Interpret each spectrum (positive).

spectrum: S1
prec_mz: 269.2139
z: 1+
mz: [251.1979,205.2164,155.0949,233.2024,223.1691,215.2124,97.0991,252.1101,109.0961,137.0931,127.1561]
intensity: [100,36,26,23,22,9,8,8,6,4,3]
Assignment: The ion is C16H29O3+. This scan alone may not settle the call. Much of the strong signal is not assigned to this ion. RT = 880 s

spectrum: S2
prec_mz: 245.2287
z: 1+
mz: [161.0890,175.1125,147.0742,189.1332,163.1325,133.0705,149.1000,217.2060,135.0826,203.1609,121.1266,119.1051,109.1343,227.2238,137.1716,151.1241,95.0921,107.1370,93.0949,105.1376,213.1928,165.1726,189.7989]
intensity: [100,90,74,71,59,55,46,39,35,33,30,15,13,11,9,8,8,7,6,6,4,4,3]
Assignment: The ion is C18H29+. This scan alone may not settle the call. Much of the strong signal is not assigned to this ion. RT = 785 s

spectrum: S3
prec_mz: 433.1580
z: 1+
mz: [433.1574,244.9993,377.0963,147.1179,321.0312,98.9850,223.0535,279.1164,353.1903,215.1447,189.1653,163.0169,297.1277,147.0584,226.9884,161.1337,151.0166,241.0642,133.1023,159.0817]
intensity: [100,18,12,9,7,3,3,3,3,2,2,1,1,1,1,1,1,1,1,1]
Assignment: Mass differences fit HPO3 to 353.1903. Small ions: 147.1179 C11H15+. RT = 858 s

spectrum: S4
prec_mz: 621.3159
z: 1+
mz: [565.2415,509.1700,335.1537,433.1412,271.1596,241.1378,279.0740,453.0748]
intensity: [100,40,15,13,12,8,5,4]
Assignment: The ion is C33H51O7P2+. This scan alone may not settle the call. Much of the strong signal is not assigned to this ion. RT = 831 s

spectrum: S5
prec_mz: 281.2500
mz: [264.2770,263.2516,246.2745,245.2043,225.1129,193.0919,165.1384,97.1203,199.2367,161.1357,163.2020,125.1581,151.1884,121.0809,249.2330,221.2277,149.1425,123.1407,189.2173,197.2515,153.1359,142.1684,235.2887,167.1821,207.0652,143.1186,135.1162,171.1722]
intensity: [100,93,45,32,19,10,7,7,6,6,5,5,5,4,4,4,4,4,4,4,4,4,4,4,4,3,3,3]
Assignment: The ion is C18H33O2+. This scan alone may not settle the call. Much of the strong signal is not assigned to this ion. RT = 901 s

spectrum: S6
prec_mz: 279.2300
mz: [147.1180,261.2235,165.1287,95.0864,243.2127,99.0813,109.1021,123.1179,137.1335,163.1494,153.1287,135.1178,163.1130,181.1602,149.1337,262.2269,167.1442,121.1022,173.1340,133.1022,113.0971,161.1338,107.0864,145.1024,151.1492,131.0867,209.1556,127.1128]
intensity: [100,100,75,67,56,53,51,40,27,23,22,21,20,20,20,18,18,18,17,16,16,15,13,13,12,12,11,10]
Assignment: Small ions: 127.1128 C8H15O+, 113.0971 C7H13O+, 99.0813 C6H11O+. RT = 771 s

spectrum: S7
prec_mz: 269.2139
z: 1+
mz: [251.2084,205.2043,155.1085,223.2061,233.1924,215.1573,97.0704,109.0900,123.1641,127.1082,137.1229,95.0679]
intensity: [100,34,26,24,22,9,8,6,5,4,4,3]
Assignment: The ion is C16H29O3+. This scan alone may not settle the call. Much of the strong signal is not assigned to this ion. RT = 878 s

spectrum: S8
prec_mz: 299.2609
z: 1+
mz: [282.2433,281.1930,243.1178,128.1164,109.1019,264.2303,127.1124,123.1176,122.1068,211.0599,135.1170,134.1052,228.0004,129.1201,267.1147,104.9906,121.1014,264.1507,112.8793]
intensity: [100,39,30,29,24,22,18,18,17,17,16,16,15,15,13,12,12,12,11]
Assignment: Ion C18H35O3+, likely [M+H]+ of C18H34O3; structure open. RT = 856 s

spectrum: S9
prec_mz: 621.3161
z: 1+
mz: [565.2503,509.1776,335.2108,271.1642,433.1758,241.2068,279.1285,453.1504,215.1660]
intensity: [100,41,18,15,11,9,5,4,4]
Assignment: Ion C33H51O7P2+, likely [M+H]+ of C33H50O7P2; structure open. Class: Benzene and substituted derivatives. This scan alone may not settle the call. RT = 765 s.
Ranked candidates for C33H50O7P2 [M+H]+: CC(C)(C)c1ccc(OP2OCC3(CO2)COP(=O)(Oc2ccc(C(C)(C)C)cc2C(C)(C)C)OC3)c(C(C)(C)C)c1, p=0.29; CC(C)(C)c1ccc(OP2(=O)OCC3(CO2)COP(=O)(c2ccc(C(C)(C)C)cc2C(C)(C)C)OC3)c(C(C)(C)C)c1 (in silico), p=0.03; none of these, p=0.68
Annotated peaks: 565.2503: C29H43O7P2+ loss of C4H8; 279.1285: C12H25O3P2+; 215.1660: C12H23O3+

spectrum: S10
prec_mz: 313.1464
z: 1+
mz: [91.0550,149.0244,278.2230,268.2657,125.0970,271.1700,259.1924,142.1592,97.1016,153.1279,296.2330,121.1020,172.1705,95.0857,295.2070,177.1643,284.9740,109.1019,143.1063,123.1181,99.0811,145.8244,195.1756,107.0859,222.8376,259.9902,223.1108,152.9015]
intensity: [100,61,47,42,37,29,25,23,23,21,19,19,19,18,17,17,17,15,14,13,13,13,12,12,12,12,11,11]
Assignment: Tentatively Benzyl butyl phthalate, CCCCOC(=O)c1ccccc1C(=O)OCc1ccccc1 or a related isomer (C19H20O4, [M+H]+). RT = 882 s

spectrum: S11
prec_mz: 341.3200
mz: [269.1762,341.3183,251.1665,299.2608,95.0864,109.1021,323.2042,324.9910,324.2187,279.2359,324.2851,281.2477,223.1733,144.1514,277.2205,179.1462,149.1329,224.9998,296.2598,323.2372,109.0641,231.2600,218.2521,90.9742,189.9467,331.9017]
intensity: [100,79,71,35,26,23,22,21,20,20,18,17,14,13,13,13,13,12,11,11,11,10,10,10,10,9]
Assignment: Small ions: 109.1021 C8H13+, 95.0864 C7H11+. RT = 794 s

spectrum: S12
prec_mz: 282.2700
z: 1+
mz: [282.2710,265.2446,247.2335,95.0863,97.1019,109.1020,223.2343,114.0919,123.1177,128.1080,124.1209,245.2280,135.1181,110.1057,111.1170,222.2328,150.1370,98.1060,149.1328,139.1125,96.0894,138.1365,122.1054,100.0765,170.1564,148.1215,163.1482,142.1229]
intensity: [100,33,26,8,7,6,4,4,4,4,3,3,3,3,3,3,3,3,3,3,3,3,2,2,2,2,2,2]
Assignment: Mass differences fit H2O + NH3 to 247.2335. RT = 863 s

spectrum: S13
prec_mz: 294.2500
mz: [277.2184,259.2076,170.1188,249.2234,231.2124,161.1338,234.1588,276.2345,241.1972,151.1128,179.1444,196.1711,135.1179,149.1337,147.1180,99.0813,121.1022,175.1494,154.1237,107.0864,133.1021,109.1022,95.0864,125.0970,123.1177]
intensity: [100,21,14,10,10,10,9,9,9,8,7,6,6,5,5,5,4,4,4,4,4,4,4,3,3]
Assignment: No confident match or formula. RT = 797 s

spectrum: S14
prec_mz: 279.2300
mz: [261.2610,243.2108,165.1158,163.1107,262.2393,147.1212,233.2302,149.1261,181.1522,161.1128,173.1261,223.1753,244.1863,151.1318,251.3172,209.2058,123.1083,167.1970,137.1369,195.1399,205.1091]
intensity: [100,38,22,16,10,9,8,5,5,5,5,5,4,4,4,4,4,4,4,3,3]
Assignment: Tentative composition C13H31N2O4+. This scan alone may not settle the call. Much of the strong signal is not assigned to this ion. RT = 772 s

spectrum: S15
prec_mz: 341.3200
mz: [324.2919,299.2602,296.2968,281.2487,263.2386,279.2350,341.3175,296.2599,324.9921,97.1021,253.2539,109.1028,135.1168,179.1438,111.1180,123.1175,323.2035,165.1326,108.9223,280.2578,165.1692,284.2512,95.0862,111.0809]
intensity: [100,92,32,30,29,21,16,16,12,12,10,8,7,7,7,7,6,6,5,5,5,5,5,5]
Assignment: Small ions: 123.1175 C9H15+, 111.1180 C8H15+, 97.1021 C7H13+. RT = 859 s

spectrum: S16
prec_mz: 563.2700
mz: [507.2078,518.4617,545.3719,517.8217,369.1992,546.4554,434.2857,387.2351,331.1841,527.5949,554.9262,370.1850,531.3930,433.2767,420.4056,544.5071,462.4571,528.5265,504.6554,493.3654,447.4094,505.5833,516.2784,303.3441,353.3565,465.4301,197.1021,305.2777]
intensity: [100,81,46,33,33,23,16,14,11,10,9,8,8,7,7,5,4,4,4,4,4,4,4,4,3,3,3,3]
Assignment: Mass differences fit C4H8 to 507.2078, C6H8O6 to 387.2351. RT = 854 s

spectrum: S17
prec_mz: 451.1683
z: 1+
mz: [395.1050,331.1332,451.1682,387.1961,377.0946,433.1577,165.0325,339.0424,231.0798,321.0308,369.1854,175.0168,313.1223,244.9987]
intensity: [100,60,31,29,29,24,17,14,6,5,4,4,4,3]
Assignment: Mass differences fit H2O to 433.1577, C4H8 to 395.1050. Candidate ion formulas, none certain: C19H33O8P2+, score 0.68; C24H29NaO5P+, score 0.08. The first would be C19H32O8P2 as [M+H]+. Under C19H33O8P2+: main product ions: 433.1577 C19H31O7P2+, 395.1050 C15H25O8P2+, 377.0946 C15H23O7P2+, 369.1854 C19H30O5P+, 339.0424 C11H17O8P2+, 321.0308 C11H15O7P2+, 313.1223 C15H22O5P+, 231.0798 C10H16O4P+, 175.0168 C6H8O4P+, 165.0325 C5H10O4P+. RT = 839 s

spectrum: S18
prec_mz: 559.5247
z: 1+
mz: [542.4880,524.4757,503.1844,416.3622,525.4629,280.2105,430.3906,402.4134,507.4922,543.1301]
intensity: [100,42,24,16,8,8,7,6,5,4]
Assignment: Tentative composition C36H67N2O2+. This scan alone may not settle the call. RT = 839 s

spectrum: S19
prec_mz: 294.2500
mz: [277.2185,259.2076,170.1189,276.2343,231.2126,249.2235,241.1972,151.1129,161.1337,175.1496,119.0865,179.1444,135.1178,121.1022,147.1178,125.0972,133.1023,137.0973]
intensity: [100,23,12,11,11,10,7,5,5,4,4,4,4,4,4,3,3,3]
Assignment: Not annotated. RT = 871 s

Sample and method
Organism: Mus musculus
Acquired on: LTQ Orbitrap Velos
Preparation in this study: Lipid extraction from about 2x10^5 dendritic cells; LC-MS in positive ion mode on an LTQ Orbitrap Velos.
Sample: method: lipidomics, positive mode, LTQ Orbitrap Velos; treatment: mock inoculum; material: dendritic cells; time: 12 h
Title: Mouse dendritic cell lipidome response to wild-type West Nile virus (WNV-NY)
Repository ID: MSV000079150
